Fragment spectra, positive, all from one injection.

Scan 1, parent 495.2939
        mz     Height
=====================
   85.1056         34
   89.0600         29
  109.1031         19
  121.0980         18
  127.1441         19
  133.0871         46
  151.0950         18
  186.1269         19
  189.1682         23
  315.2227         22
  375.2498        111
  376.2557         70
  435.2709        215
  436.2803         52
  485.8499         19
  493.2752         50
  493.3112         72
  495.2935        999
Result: Tentative composition C25H44NaO8+. This scan alone may not settle the call. It comes off at 399 s.
Peak assignments: 89.0600 C4H9O2+; 435.2709 C23H40NaO6+; 495.2935 C25H44NaO8+ (precursor)

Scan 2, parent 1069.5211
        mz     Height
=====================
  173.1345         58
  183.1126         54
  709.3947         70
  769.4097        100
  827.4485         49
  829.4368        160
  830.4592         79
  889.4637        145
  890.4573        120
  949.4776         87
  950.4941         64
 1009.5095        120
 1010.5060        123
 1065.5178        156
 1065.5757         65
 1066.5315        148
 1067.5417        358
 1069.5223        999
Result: Tentative composition C51H82NaO22+. This scan alone may not settle the call. It comes off at 399 s.
Peak assignments: 890.4573 C45H71NaO16+•; 1069.5223 C51H82NaO22+ (precursor)

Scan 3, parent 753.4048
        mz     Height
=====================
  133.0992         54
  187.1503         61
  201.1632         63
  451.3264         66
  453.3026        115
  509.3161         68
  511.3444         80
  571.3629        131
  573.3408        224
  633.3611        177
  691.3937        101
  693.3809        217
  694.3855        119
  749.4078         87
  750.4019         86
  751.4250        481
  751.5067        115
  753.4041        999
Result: Losses from the precursor: C2H4O2 to 693.3809, C6H12O6 to 573.3408. No confident formula. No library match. It comes off at 399 s.

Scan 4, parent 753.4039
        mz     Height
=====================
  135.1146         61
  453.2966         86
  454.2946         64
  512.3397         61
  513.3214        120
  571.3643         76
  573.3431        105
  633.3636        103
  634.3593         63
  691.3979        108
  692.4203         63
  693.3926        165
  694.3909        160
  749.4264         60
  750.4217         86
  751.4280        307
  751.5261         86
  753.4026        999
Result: No confident formula. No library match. It comes off at 400 s.

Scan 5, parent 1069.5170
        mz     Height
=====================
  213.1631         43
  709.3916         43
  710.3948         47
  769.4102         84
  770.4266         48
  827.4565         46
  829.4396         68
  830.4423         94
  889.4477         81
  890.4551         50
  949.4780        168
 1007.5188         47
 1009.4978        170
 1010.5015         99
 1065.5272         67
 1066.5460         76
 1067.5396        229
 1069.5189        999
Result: Tentative composition C51H82NaO22+. It comes off at 400 s.
Peak assignments: 213.1631 C16H21+; 709.3916 C39H58NaO10+; 769.4102 C41H62NaO12+; 1007.5188 C50H80NaO19+; 1069.5189 C51H82NaO22+ (precursor)

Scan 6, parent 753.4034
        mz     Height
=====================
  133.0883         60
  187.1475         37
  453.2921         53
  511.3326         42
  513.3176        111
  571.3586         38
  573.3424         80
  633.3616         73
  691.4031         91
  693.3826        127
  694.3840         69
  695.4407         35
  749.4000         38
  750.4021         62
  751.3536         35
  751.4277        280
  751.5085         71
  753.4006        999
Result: Losses from the precursor: C2H4O2 to 693.3826, C6H12O6 to 573.3424. No confident formula. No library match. It comes off at 401 s.

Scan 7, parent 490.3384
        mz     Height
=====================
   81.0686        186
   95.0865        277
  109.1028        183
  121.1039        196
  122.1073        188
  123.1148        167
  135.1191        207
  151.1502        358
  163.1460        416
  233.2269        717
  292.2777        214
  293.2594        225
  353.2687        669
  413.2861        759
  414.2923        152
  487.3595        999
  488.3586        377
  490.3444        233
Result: Tentative composition C25H48NO8+. This scan alone may not settle the call. It comes off at 401 s.

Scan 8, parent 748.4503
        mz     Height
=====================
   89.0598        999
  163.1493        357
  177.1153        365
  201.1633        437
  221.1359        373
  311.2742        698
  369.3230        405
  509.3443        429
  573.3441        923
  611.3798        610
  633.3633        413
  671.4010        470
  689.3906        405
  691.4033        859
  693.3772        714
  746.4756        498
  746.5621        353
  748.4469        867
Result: Small ions: 89.0598 C4H9O2+. No confident formula. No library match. It comes off at 401 s.

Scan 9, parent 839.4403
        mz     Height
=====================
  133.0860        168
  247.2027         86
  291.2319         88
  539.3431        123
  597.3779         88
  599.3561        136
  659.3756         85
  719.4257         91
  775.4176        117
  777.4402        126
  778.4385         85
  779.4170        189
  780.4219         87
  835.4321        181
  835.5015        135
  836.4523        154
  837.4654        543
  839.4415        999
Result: Tentative composition C41H68NaO16+. This scan alone may not settle the call. It comes off at 401 s.
Peak assignments: 247.2027 C15H28NaO+; 291.2319 C19H31O2+; 539.3431 C26H51O11+; 597.3779 C34H54NaO7+; 599.3561 C33H52NaO8+; 659.3756 C35H56NaO10+; 775.4176 C40H64NaO13+; 777.4402 C40H66NaO13+; 779.4170 C39H64NaO14+; 839.4415 C41H68NaO16+ (precursor)

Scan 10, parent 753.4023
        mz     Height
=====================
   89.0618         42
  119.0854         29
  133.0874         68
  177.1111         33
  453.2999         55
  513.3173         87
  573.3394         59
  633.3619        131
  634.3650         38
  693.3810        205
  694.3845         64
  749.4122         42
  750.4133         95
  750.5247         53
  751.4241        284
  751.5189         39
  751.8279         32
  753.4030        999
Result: Losses from the precursor: C2H4O2 to 693.3810, C6H12O6 to 573.3394. Small ions: 119.0854 C9H11+. No confident formula. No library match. It comes off at 402 s.

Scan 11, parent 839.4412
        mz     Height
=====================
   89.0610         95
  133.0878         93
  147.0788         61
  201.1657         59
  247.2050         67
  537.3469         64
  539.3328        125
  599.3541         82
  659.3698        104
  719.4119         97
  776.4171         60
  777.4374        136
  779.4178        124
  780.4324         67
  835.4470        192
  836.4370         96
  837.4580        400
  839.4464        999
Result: Losses from the precursor: C2H4O2 to 779.4178. No confident formula. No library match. It comes off at 402 s.

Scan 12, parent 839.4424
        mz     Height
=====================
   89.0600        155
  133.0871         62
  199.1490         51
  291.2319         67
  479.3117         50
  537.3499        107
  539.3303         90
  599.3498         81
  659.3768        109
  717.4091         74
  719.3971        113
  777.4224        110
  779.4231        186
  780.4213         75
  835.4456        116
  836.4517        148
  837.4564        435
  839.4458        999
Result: Losses from the precursor: C2H4O2 to 779.4231, C6H12O6 to 659.3768. Small ions: 89.0600 C4H9O2+. No confident formula. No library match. It comes off at 403 s.

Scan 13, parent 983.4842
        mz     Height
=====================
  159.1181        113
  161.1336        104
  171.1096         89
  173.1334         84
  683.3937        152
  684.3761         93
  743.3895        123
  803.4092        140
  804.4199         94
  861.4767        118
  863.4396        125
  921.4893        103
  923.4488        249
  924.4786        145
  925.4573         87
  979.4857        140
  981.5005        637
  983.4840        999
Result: Tentative composition C47H76NaO20+. This scan alone may not settle the call. It comes off at 403 s.

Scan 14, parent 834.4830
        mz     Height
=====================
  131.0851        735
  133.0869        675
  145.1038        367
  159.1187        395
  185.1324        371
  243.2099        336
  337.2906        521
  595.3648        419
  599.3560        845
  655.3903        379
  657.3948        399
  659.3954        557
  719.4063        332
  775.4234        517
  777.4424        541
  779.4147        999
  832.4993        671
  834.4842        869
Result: Tentative composition C41H72NO16+. Another ion of the same compound would help confirm this. It comes off at 404 s.

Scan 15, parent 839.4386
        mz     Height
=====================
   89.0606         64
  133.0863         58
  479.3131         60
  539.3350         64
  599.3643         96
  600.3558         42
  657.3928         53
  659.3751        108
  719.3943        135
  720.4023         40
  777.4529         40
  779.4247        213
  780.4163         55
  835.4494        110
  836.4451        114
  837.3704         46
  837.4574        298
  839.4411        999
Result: Tentative composition C41H68NaO16+. This scan alone may not settle the call. It comes off at 404 s.
Peak assignments: 479.3131 C29H44NaO4+; 539.3350 C31H48NaO6+; 599.3643 C28H55O13+; 657.3928 C36H58NaO9+; 659.3751 C35H56NaO10+; 779.4247 C41H63O14+; 839.4411 C41H68NaO16+ (precursor)

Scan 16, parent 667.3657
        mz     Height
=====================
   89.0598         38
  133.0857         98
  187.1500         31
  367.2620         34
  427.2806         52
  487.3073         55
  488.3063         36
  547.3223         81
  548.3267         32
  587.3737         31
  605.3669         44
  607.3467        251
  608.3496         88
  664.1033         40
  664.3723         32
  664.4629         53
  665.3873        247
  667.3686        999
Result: Small ions: 89.0598 C4H9O2+. No confident formula. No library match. It comes off at 405 s.

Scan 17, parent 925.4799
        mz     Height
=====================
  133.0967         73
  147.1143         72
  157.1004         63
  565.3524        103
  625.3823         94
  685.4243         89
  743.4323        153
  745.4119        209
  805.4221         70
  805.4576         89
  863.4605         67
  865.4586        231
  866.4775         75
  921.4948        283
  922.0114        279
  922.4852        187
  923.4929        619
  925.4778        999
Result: Tentative composition C45H74NaO18+. This scan alone may not settle the call. It comes off at 405 s.

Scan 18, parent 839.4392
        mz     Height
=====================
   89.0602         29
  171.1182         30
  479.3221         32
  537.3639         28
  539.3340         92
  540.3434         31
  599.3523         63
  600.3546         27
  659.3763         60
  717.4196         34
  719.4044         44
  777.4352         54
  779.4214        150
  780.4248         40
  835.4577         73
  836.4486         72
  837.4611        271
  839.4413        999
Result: Tentative composition C41H68NaO16+. This scan alone may not settle the call. It comes off at 405 s.
Peak assignments: 89.0602 C4H9O2+; 479.3221 C24H47O9+; 537.3639 C27H53O10+; 539.3340 C31H48NaO6+; 540.3434 C31H49NaO6+•; 599.3523 C33H52NaO8+; 659.3763 C35H56NaO10+; 777.4352 C40H66NaO13+; 839.4413 C41H68NaO16+ (precursor)

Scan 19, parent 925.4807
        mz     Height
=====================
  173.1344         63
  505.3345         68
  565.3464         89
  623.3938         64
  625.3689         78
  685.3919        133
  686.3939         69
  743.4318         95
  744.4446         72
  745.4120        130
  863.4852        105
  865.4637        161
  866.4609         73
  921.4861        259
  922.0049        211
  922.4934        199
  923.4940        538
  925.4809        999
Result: Tentative composition C45H74NaO18+. This scan alone may not settle the call. It comes off at 405 s.

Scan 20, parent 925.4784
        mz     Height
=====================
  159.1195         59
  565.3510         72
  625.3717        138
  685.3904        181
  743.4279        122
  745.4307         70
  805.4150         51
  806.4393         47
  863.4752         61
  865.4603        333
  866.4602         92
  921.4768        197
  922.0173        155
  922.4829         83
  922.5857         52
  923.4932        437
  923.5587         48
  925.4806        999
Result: Tentative composition C45H74NaO18+. This scan alone may not settle the call. It comes off at 406 s.
Peak assignments: 685.3904 C37H58NaO10+; 743.4279 C40H64NaO11+; 863.4752 C44H72NaO15+; 865.4603 C45H69O16+; 925.4806 C45H74NaO18+ (precursor)

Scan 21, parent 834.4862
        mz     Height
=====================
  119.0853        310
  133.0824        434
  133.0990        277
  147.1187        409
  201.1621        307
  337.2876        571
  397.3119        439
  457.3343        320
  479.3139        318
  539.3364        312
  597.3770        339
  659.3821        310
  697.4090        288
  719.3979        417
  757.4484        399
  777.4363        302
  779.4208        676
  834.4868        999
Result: Tentative composition C41H72NO16+. It comes off at 407 s.

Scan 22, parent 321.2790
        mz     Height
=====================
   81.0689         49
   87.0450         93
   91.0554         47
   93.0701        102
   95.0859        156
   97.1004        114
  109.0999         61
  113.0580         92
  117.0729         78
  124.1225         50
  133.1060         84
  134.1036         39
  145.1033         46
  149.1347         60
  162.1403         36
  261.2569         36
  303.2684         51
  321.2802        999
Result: The ion is C21H37O2+. It comes off at 408 s.

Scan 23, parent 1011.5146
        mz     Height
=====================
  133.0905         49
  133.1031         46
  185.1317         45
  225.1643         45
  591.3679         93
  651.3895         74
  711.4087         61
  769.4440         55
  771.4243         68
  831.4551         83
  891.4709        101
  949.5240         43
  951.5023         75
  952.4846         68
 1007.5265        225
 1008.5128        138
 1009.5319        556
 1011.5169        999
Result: Tentative composition C49H80NaO20+. This scan alone may not settle the call. It comes off at 409 s.

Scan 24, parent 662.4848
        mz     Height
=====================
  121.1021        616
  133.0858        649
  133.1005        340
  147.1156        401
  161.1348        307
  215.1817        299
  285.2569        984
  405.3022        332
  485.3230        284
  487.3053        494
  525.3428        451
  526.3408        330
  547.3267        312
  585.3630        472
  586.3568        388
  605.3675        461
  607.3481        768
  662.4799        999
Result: No confident formula. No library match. It comes off at 409 s.

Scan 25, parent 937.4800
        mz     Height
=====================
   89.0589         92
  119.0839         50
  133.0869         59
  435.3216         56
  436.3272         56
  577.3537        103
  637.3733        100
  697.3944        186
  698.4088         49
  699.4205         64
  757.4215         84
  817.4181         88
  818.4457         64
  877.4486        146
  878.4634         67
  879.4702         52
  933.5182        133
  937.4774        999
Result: Tentative composition C46H74NaO18+. This scan alone may not settle the call. It comes off at 409 s.
Peak assignments: 89.0589 C4H9O2+; 435.3216 C28H44NaO2+; 699.4205 C44H59O7+; 877.4486 C44H70NaO16+; 937.4774 C46H74NaO18+ (precursor)

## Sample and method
Source: Homo sapiens
MS platform: maXis
Study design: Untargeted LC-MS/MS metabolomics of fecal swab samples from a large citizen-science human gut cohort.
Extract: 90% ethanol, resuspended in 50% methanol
Material: feces
Clinical group: healthy
Title: AmericanGut3K dataset
